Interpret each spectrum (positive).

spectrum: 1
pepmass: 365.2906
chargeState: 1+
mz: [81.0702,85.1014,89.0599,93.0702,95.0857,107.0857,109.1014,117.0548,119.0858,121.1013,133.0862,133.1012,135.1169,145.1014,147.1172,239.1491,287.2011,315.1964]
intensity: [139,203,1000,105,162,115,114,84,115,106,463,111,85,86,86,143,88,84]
ion: ["C6H9+","C6H13+","C4H9O2+","C7H9+","C7H11+","C8H11+","C8H13+","C5H9O3+","C9H11+","C9H13+",null,null,"C10H15+","C11H13+","C11H15+","C10H23O6+ (loss of C9H18)",null,null]
ID: C19H41O6+; most likely C19H40O6 as [M+H]+. No structure assigned. A better scan would help confirm this. (p = 0.85). It comes off at 10.0 min.

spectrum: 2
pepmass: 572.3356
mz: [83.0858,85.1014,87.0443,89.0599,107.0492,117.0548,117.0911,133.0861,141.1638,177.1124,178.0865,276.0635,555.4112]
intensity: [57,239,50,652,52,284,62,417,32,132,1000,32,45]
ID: Tentative formulas, best first: C29H51NO8P+ (score 0.53, explains 94%). If right, neutral C29H50NO8P, [M+H]+. Under C29H51NO8P+: fragments: 178.0865 C10H12NO2+, 117.0911 C6H13O2+, 117.0548 C5H9O3+, 107.0492 C7H7O+, 87.0443 C4H7O2+, 85.1014 C6H13+, 83.0858 C6H11+. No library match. It comes off at 10.1 min.

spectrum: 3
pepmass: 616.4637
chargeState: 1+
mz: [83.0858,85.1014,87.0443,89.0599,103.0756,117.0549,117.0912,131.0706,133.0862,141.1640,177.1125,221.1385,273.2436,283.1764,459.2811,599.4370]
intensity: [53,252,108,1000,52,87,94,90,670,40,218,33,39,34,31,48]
ion: ["C6H11+","C6H13+","C4H7O2+","C4H9O2+","C5H11O2+","C5H9O3+","C6H13O2+","C6H11O3+",null,null,"C8H17O4+",null,null,null,null,"C30H63O11+ (loss of NH3)"]
ID: [M+NH4]+ of C30H62O11; a weak lead is CCCCCCCCCCOCCOCCOCCOCCOCCOCCOCCOCCOCCOCCO or something close to it. (p = 0.59). It comes off at 10.2 min.
Candidates for C30H62O11 [M+NH4]+, with the chance of each: 0.59 CCCCCCCCCCOCCOCCOCCOCCOCCOCCOCCOCCOCCOCCO | 0.41 other

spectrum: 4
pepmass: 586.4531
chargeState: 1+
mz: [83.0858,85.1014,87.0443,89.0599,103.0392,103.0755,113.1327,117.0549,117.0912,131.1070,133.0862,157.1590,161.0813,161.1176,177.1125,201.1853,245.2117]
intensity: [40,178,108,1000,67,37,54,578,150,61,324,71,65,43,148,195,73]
ion: ["C6H11+","C6H13+","C4H7O2+","C4H9O2+","C4H7O3+",null,"C8H17+","C5H9O3+","C6H13O2+","C7H15O2+",null,"C10H21O+","C7H13O4+","C8H17O3+","C8H17O4+","C12H25O2+","C14H29O3+"]
ID: [M+NH4]+ of C29H60O10; a weak lead is CCCCCCCCOCCOCCOCCOCCOCCOCCOCCOCCOCCOC(C)C or something close to it. (p = 0.50). It comes off at 10.3 min.
Candidates for C29H60O10 [M+NH4]+, with the chance of each: 0.11 CCCCCCCCOCCOCCOCCOCCOCCOCCOCCOCCOCCOC(C)C | 0.89 other

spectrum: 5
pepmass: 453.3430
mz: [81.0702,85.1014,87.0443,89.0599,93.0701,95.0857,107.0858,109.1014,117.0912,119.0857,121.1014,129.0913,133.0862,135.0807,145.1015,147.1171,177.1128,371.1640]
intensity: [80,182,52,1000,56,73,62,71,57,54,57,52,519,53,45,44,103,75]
ion: ["C6H9+","C6H13+","C4H7O2+","C4H9O2+","C7H9+","C7H11+","C8H11+","C8H13+","C6H13O2+","C9H11+","C9H13+","C7H13O2+",null,"C9H11O+","C11H13+","C11H15+","C8H17O4+",null]
ID: Ion formula probably C23H49O8+. (p = 0.65). It comes off at 10.0 min.
Candidates for C23H48O8 [M+H]+, with the chance of each: 0.37 CCCCCCCCCOCCOCCOCCOCCOCCOCCOCCO | 0.63 other

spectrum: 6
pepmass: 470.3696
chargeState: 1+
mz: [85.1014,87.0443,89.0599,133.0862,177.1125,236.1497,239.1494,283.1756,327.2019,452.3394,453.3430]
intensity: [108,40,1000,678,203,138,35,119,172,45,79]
ion: ["C6H13+","C4H7O2+","C4H9O2+",null,"C8H17O4+","C10H22NO5+",null,"C12H27O7+ (loss of C11H25NO)","C14H31O8+ (loss of C9H21N)",null,"C23H49O8+ (loss of NH3)"]
ID: Tentatively CCCCCCCCCOCCOCCOCCOCCOCCOCCOCCO (C23H48O8, [M+NH4]+). (p = 0.61). It comes off at 10.0 min.
Candidates for C23H48O8 [M+NH4]+, with the chance of each: 0.61 CCCCCCCCCOCCOCCOCCOCCOCCOCCOCCO | 0.39 other

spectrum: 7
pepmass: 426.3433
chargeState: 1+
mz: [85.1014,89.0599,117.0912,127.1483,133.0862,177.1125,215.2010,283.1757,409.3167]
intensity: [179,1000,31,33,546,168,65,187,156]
ion: ["C6H13+","C4H9O2+",null,null,null,"C8H17O4+","C13H27O2+","C12H27O7+ (loss of C9H21N)","C21H45O7+ (loss of NH3)"]
ID: Tentatively CCCCCCCCCOCCOCCOCCOCCOCCOCCO (C21H44O7, [M+NH4]+). Likely class: Organooxygen compounds. (p = 0.66). It comes off at 10.0 min.
Candidates for C21H44O7 [M+NH4]+, with the chance of each: 0.66 CCCCCCCCCOCCOCCOCCOCCOCCOCCO | 0.34 other

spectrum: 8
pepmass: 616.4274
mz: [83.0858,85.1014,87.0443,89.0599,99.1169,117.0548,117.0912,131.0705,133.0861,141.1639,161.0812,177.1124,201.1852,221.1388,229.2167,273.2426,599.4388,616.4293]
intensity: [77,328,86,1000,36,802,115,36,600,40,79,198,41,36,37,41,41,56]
ion: ["C6H11+","C6H13+","C4H7O2+","C4H9O2+",null,"C5H9O3+","C6H13O2+",null,null,null,"C7H13O4+","C8H17O4+","C12H25O2+",null,null,"C16H33O3+",null,"precursor"]
ID: Ion formula probably C29H62NO12+. The call may need more than this one scan. (p = 0.61). It comes off at 10.1 min.

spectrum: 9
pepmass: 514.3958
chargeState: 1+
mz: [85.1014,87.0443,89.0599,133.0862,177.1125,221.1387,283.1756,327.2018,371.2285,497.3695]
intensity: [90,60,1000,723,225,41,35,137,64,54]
ion: ["C6H13+","C4H7O2+","C4H9O2+",null,"C8H17O4+","C10H21O5+",null,"C14H31O8+ (loss of C11H25NO)","C16H35O9+ (loss of C9H21N)","C25H53O9+ (loss of NH3)"]
ID: Tentatively CCCCCCCCCOCCOCCOCCOCCOCCOCCOCCOCCO (C25H52O9, [M+NH4]+). (p = 0.64). It comes off at 10.0 min.
Candidates for C25H52O9 [M+NH4]+, with the chance of each: 0.64 CCCCCCCCCOCCOCCOCCOCCOCCOCCOCCOCCO | 0.36 other

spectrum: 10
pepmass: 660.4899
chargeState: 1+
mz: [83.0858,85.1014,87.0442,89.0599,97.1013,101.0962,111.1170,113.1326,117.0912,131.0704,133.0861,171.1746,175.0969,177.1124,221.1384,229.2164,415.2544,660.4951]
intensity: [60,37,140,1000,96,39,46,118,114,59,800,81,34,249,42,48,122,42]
ion: ["C6H11+",null,"C4H7O2+","C4H9O2+","C7H13+",null,"C8H15+","C8H17+","C6H13O2+","C6H11O3+",null,"C11H23O+",null,"C8H17O4+","C10H21O5+","C14H29O2+","C18H39O10+","precursor"]
ID: [M+NH4]+ of C32H66O12; a weak lead is CCCCCCCCCCOCCOCCOCCOCCOCCOCCOCCOCCOCCOCCOCCO or something close to it. (p = 0.57). It comes off at 10.2 min.
Candidates for C32H66O12 [M+NH4]+, with the chance of each: 0.57 CCCCCCCCCCOCCOCCOCCOCCOCCOCCOCCOCCOCCOCCOCCO | 0.43 other

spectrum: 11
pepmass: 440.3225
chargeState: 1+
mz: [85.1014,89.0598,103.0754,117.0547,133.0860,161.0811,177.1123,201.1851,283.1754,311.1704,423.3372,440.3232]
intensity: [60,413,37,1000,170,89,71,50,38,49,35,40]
ion: ["C6H13+","C4H9O2+",null,"C5H9O3+",null,"C7H13O4+","C8H17O4+","C12H25O2+",null,"C13H27O8+ (loss of C8H19N)",null,"precursor"]
ID: [M+NH4]+ of C21H42O8; a weak lead is CCCCCCCCOCCOCCOCCOCCOCCOCC(=O)OC or something close to it. Likely class: Carboxylic acids and derivatives. (p = 0.51). It comes off at 10.2 min.
Candidates for C21H42O8 [M+NH4]+, with the chance of each: 0.34 CCCCCCCCOCCOCCOCCOCCOCCOCC(=O)OC | 0.66 other

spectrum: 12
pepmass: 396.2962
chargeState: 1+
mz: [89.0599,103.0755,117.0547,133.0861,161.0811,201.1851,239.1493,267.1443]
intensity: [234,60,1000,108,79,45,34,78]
ion: ["C4H9O2+","C5H11O2+","C5H9O3+",null,"C7H13O4+","C12H25O2+ (loss of C7H17NO5)",null,"C11H23O7+ (loss of C8H19N)"]
ID: [M+NH4]+ of C19H38O7; a weak lead is CCCCCCCCOCCOCCOCCOCCOCC(=O)OC or something close to it. (p = 0.51). It comes off at 10.2 min.
Candidates for C19H38O7 [M+NH4]+, with the chance of each: 0.35 CCCCCCCCOCCOCCOCCOCCOCC(=O)OC | 0.65 other

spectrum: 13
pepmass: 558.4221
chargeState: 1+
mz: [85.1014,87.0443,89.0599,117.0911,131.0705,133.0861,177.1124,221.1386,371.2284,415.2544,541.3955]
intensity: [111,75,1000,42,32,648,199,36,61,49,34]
ion: ["C6H13+","C4H7O2+","C4H9O2+","C6H13O2+",null,null,"C8H17O4+",null,"C16H35O9+ (loss of C11H25NO)","C18H39O10+ (loss of C9H21N)",null]
ID: Tentatively CCCCCCCCCOCCOCCOCCOCCOCCOCCOCCOCCOCCO (C27H56O10, [M+NH4]+). (p = 0.70). It comes off at 9.9 min.
Candidates for C27H56O10 [M+NH4]+, with the chance of each: 0.70 CCCCCCCCCOCCOCCOCCOCCOCCOCCOCCOCCOCCO | 0.30 other

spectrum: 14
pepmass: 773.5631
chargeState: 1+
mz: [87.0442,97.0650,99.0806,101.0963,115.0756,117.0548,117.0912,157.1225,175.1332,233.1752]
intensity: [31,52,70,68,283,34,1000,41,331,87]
ion: [null,"C6H9O+","C6H11O+","C6H13O+","C6H11O2+",null,"C6H13O2+","C9H17O2+","C9H19O3+","C12H25O4+"]
ID: Tentatively CC(O)COC(C)COC(C)COC(C)COC(C)COC(C)COC(C)COC(C)COC(C)COC(C)COC(C)COC(C)COC(C)CO (C39H80O14, [M+H]+). Likely class: Organooxygen compounds. (p = 0.65). It comes off at 10.1 min.
Candidates for C39H80O14 [M+H]+, with the chance of each: 0.65 CC(O)COC(C)COC(C)COC(C)COC(C)COC(C)COC(C)COC(C)COC(C)COC(C)COC(C)COC(C)COC(C)CO | 0.35 other

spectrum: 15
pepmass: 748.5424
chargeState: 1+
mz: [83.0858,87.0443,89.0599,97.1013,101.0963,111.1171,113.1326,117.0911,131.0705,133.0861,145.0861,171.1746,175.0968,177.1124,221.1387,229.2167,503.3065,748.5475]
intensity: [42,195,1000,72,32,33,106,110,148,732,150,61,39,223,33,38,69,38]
ion: ["C6H11+","C4H7O2+","C4H9O2+","C7H13+",null,null,"C8H17+","C6H13O2+","C6H11O3+",null,"C7H13O3+","C11H23O+",null,"C8H17O4+",null,null,"C22H47O12+","precursor"]
ID: [M+NH4]+ of C36H74O14; a weak lead is CCCCCCCCCCOCCOCCOCCOCCOCCOCCOCCOCCOCCOCCOCCOCCOCCO or something close to it. (p = 0.56). It comes off at 10.2 min.
Candidates for C36H74O14 [M+NH4]+, with the chance of each: 0.56 CCCCCCCCCCOCCOCCOCCOCCOCCOCCOCCOCCOCCOCCOCCOCCOCCO | 0.44 other

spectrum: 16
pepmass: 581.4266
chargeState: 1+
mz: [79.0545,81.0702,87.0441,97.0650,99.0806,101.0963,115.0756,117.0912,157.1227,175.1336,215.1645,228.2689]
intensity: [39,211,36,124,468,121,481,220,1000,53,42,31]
ion: [null,"C6H9+",null,"C6H9O+","C6H11O+","C6H13O+","C6H11O2+","C6H13O2+","C9H17O2+","C9H19O3+","C12H23O3+",null]
ID: Ion formula probably C30H61O10+. (p = 0.80). It comes off at 10.3 min.

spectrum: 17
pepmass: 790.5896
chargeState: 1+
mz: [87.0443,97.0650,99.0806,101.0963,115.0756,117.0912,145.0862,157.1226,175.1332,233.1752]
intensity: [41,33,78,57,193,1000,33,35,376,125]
ion: ["C4H7O2+",null,"C6H11O+","C6H13O+","C6H11O2+","C6H13O2+",null,null,"C9H19O3+","C12H25O4+"]
ID: [M+NH4]+ of C39H80O14, probably CC(O)COC(C)COC(C)COC(C)COC(C)COC(C)COC(C)COC(C)COC(C)COC(C)COC(C)COC(C)COC(C)CO. (p = 0.76). It comes off at 10.1 min.
Candidates for C39H80O14 [M+NH4]+, with the chance of each: 0.76 CC(O)COC(C)COC(C)COC(C)COC(C)COC(C)COC(C)COC(C)COC(C)COC(C)COC(C)COC(C)COC(C)CO | 0.24 other

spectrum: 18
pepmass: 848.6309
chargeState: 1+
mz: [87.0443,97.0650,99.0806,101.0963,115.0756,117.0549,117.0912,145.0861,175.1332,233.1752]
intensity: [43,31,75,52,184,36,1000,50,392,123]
ion: ["C4H7O2+",null,"C6H11O+","C6H13O+","C6H11O2+",null,"C6H13O2+","C7H13O3+","C9H19O3+","C12H25O4+"]
ID: [M+NH4]+ of C42H86O15, probably CC(O)COC(C)COC(C)COC(C)COC(C)COC(C)COC(C)COC(C)COC(C)COC(C)COC(C)COC(C)COC(C)COC(C)CO. (p = 0.78). It comes off at 10.3 min.
Candidates for C42H86O15 [M+NH4]+, with the chance of each: 0.78 CC(O)COC(C)COC(C)COC(C)COC(C)COC(C)COC(C)COC(C)COC(C)COC(C)COC(C)COC(C)COC(C)COC(C)CO | 0.22 other

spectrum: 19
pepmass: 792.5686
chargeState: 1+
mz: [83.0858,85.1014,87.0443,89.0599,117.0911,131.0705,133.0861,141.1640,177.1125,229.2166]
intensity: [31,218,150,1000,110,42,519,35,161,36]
ion: [null,"C6H13+","C4H7O2+","C4H9O2+","C6H13O2+","C6H11O3+",null,null,"C8H17O4+",null]
ID: [M+NH4]+ of C38H78O15; a weak lead is CCCCCCCCCCOCCOCCOCCOCCOCCOCCOCCOCCOCCOCCOCCOCCOCCOCCO or something close to it. (p = 0.69). It comes off at 10.2 min.
Candidates for C38H78O15 [M+NH4]+, with the chance of each: 0.69 CCCCCCCCCCOCCOCCOCCOCCOCCOCCOCCOCCOCCOCCOCCOCCOCCOCCO | 0.31 other

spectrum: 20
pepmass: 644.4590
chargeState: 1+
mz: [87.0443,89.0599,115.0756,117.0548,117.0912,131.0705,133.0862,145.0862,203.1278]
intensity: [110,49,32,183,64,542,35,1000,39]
ion: ["C4H7O2+","C4H9O2+",null,"C5H9O3+","C6H13O2+","C6H11O3+",null,"C7H13O3+",null]
ID: C31H66NO12+; most likely C31H62O12 as [M+NH4]+. No structure assigned. (p = 0.87). It comes off at 10.0 min.

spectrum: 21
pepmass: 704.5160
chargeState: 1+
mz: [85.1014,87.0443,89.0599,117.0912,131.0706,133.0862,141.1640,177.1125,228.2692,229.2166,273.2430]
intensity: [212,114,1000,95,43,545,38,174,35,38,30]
ion: ["C6H13+","C4H7O2+","C4H9O2+","C6H13O2+","C6H11O3+",null,null,"C8H17O4+",null,null,null]
ID: [M+NH4]+ of C34H70O13; a weak lead is CCCCCCCCCCOCCOCCOCCOCCOCCOCCOCCOCCOCCOCCOCCOCCO or something close to it. (p = 0.54). It comes off at 10.3 min.
Candidates for C34H70O13 [M+NH4]+, with the chance of each: 0.54 CCCCCCCCCCOCCOCCOCCOCCOCCOCCOCCOCCOCCOCCOCCOCCO | 0.46 other

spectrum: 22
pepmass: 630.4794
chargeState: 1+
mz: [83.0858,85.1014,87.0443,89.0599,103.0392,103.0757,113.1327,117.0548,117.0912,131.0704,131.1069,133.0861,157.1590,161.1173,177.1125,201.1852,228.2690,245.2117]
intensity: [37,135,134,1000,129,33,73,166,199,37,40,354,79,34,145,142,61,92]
ion: [null,"C6H13+","C4H7O2+","C4H9O2+","C4H7O3+",null,"C8H17+","C5H9O3+","C6H13O2+",null,"C7H15O2+",null,"C10H21O+",null,"C8H17O4+","C12H25O2+","C15H34N+","C14H29O3+"]
ID: C31H68NO11+; most likely C31H64O11 as [M+NH4]+. No structure assigned. (p = 0.99). It comes off at 10.3 min.
Candidates for C31H64O11 [M+NH4]+, with the chance of each: 0.30 CCCCCCCCOCCOCCOCCOCCOCCOCCOCCOCCOCCOCCOC(C)C | 0.70 other

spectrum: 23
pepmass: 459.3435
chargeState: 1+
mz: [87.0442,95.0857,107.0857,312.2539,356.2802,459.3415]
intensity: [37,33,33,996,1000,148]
ion: [null,null,null,"C18H34NO3+ (loss of C6H13NO3)","C20H38NO4+ (loss of C4H9NO2)","precursor"]
ID: Ion formula probably C24H47N2O6+. (p = 0.57). It comes off at 10.1 min.

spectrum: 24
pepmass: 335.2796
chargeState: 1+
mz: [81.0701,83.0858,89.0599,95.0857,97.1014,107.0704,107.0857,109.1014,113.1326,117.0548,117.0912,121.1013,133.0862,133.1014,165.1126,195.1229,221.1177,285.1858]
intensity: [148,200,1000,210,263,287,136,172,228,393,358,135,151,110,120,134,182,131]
ion: ["C6H9+","C6H11+",null,"C7H11+","C7H13+","C4H11O3+","C8H11+","C8H13+","C8H17+","C5H9O3+","C6H13O2+","C9H13+",null,null,"C7H17O4+ (loss of C11H22O)","C8H19O5+ (loss of C10H20)",null,null]
ID: C18H39O5+; most likely C18H38O5 as [M+H]+. No structure assigned. (p = 0.87). It comes off at 10.3 min.

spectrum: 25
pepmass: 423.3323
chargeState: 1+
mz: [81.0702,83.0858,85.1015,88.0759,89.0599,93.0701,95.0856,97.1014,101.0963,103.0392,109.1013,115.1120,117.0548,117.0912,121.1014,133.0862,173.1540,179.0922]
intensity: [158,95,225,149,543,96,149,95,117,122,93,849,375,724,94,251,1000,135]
ion: ["C6H9+","C6H11+","C6H13+",null,"C4H9O2+","C7H9+","C7H11+","C7H13+","C6H13O+","C4H7O3+","C8H13+","C7H15O+","C5H9O3+","C6H13O2+","C9H13+",null,"C10H21O2+","C7H15O5+"]
ID: C22H47O7+; most likely C22H46O7 as [M+H]+. No structure assigned. (p = 0.78). It comes off at 10.1 min.
Candidates for C22H46O7 [M+H]+, with the chance of each: 0.10 CCCCOCC(C)OCC(C)OCC(C)OCC(C)OCC(C)OCC(C)O | 0.07 CC(C)COC(C)COC(C)COC(C)COC(C)COC(C)COC(C)CO | 0.06 CCCCOC(C)COC(C)COC(C)COC(C)COC(C)COC(C)CO | 0.77 other

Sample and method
Source given for the study: environmental samples
Instrument: Q Exactive
Material: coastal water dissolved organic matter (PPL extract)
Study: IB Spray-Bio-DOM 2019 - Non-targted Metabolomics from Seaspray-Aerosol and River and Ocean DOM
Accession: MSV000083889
